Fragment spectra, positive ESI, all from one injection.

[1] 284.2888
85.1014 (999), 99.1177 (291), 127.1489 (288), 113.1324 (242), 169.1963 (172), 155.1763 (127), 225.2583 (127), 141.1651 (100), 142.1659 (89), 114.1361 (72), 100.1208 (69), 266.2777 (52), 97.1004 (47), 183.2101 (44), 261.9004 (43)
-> Unassigned. Eluted at 8.0 min.

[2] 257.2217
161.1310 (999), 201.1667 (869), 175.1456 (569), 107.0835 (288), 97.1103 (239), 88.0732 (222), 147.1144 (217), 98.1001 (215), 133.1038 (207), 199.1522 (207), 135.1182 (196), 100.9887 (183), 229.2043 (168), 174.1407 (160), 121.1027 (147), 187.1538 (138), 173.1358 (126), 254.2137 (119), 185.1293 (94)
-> Not annotated. Eluted at 7.0 min.

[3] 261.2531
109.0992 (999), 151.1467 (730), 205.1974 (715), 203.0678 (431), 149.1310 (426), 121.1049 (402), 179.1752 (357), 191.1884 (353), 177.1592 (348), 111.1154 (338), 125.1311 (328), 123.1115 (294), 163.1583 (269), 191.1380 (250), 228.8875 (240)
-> By mass alone: 125.1311 C9H17+, 111.1154 C8H15+. Eluted at 7.7 min.

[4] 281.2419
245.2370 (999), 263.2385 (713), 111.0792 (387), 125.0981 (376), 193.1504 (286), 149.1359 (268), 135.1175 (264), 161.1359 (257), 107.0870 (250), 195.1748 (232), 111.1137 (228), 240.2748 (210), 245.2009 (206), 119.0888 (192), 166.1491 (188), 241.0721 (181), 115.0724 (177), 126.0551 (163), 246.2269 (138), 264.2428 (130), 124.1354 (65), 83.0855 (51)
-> No confident match or formula. Eluted at 7.4 min.

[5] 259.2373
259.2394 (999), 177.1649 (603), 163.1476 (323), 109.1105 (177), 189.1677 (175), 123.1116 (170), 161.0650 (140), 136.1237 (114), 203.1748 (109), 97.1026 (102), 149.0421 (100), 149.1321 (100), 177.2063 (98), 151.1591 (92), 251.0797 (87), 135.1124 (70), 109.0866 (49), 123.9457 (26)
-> Neutral losses: C4H8 to 203.1748. By mass alone: 97.1026 C7H13+. Candidate ion formulas, none certain: C14H31N2O2+, score 0.12. Eluted at 7.3 min.

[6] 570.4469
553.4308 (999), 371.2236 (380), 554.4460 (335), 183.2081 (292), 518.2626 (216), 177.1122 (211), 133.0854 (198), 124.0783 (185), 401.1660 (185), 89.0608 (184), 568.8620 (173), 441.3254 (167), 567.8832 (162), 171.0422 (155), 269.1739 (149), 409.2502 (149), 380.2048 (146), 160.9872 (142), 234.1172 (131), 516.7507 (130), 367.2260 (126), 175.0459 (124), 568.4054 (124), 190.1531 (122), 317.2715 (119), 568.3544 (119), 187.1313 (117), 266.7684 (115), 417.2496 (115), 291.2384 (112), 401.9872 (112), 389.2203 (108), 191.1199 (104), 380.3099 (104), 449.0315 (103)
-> Tentative composition C36H60NO4+. A better scan would help confirm this. Eluted at 7.0 min.

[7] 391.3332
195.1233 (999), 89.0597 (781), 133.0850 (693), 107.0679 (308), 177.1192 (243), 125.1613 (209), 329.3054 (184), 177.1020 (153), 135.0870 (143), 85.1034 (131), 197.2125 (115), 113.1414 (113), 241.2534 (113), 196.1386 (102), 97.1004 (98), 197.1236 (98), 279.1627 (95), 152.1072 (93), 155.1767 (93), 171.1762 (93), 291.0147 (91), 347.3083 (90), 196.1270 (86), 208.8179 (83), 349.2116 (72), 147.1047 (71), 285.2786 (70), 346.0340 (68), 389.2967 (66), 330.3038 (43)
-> By mass alone: 97.1004 C7H13+, 89.0597 C4H9O2+. Commonly read as 89.0597 (polyethylene glycol unit), though other structures fit. Eluted at 7.4 min.

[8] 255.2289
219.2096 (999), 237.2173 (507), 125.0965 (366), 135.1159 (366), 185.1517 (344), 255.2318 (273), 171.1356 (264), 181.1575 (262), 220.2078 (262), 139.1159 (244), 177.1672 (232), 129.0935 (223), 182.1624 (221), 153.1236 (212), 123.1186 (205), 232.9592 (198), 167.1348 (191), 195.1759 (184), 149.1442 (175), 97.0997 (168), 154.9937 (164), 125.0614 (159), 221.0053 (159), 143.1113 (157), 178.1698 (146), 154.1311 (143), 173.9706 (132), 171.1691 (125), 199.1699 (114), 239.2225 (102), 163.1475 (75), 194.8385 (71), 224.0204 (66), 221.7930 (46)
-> Neutral losses: H2O to 237.2173, 2 H2O to 219.2096. The ion is C16H31O2+. A better scan would help confirm this. Eluted at 7.2 min.

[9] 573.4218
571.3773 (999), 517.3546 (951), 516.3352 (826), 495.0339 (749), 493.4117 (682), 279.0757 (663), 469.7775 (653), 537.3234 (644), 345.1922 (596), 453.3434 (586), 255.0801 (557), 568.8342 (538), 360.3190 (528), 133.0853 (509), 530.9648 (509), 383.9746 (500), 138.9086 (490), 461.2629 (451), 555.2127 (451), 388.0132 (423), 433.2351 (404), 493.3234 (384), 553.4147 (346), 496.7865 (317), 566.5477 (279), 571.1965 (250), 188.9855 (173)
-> Neutral losses: HF to 553.4147, C4H8 to 517.3546. Eluted at 7.8 min.

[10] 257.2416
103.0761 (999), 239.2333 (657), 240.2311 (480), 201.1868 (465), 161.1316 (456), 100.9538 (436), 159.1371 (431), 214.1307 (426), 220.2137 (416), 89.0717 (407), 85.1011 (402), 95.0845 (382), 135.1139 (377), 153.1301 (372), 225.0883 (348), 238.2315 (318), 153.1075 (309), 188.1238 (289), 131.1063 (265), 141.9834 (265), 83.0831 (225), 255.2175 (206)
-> Unassigned. Eluted at 7.6 min.

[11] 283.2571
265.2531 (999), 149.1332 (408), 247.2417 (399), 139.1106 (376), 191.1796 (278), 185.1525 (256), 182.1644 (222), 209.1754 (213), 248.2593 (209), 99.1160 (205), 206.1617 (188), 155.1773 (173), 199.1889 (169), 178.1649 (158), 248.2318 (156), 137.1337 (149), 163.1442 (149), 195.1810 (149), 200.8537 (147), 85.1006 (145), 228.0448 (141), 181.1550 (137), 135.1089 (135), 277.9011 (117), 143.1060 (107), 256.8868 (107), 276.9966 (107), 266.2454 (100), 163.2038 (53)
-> No annotation. Eluted at 7.8 min.

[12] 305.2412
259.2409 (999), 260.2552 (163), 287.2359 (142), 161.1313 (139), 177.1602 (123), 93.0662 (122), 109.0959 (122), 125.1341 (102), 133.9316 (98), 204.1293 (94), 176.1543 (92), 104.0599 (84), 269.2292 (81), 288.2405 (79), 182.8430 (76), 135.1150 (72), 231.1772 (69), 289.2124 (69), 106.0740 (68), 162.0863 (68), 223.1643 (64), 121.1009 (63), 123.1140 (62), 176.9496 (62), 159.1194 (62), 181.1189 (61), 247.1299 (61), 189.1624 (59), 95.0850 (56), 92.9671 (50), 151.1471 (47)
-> Tentative composition C20H31O2+. The selected precursor is its M+2 isotope peak. Estimated probability 0.55. Eluted at 7.3 min.

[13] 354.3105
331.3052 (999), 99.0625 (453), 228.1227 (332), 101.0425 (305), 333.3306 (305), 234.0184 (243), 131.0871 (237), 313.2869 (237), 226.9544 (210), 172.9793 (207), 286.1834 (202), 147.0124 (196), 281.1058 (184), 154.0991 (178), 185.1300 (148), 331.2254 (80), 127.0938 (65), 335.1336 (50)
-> Tentative composition C23H41NNa+. Another ion of the same compound would help confirm this. Some main peaks are unassigned, so the spectrum may be mixed. Eluted at 6.9 min.

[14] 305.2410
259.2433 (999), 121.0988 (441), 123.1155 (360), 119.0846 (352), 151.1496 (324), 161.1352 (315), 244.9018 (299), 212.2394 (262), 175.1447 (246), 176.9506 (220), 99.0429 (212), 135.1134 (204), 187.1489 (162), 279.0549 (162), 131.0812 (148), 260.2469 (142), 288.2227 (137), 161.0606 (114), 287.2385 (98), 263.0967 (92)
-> Tentative composition C20H31O2+. The selected precursor is its M+2 isotope peak. Eluted at 7.3 min.

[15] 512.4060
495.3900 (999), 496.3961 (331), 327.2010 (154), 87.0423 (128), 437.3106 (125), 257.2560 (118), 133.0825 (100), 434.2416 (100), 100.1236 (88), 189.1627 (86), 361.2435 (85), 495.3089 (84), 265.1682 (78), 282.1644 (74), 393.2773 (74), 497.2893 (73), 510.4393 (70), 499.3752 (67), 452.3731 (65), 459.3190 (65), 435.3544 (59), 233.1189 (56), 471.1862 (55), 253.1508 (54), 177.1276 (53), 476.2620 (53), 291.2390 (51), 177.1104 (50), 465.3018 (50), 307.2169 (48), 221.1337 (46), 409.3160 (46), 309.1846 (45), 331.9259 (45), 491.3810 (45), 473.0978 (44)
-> Tentative composition C33H54NO3+. A better scan would help confirm this. Some main peaks are unassigned, so the spectrum may be mixed. Eluted at 6.7 min.

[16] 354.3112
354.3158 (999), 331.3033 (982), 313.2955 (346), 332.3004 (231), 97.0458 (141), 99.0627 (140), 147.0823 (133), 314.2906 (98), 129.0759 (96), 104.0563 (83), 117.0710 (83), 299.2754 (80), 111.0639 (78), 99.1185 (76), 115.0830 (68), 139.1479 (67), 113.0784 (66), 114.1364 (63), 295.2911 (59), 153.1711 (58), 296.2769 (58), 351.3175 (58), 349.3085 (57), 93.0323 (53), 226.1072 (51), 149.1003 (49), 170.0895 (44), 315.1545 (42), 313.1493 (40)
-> By mass alone: 139.1479 C10H19+, 99.1185 C7H15+. Eluted at 7.5 min.

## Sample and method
Instrument: maXis
Preparation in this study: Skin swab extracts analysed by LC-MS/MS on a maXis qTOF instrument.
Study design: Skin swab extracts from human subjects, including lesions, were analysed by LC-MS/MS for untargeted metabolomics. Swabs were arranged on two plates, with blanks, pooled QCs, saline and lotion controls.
Run type: pooled QC
Study: skin swabs
Accession: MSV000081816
